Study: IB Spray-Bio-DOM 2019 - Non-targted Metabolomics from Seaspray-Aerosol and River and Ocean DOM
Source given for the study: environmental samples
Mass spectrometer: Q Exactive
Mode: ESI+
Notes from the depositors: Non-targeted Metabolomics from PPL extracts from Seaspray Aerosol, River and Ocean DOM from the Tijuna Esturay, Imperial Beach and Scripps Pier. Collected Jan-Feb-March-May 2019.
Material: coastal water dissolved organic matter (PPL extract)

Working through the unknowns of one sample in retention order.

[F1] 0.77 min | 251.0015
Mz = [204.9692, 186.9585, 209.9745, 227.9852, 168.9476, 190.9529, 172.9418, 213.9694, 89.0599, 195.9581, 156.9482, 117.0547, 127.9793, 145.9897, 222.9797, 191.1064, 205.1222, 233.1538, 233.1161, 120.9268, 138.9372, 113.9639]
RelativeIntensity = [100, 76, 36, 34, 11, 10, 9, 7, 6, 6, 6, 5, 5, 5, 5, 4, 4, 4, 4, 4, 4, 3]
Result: Likely inorganic or metal-containing ion. Estimated probability 0.80.

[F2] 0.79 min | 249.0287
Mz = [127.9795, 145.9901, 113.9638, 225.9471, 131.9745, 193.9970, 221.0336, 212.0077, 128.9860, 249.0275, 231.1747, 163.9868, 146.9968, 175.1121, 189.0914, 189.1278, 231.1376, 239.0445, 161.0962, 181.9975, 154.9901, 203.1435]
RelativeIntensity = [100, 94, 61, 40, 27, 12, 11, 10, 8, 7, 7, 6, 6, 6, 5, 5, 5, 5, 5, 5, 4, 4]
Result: Likely iron adduct ion: FeC5H13N4O4+. Estimated probability 0.84.

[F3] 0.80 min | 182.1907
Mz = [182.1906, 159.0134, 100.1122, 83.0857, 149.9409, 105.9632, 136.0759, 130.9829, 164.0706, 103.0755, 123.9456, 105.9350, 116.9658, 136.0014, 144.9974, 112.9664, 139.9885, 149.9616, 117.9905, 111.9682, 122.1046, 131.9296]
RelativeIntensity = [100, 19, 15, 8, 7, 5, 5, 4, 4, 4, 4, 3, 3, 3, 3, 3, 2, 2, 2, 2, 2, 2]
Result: Best ion formula, uncertain: C12H24N+.
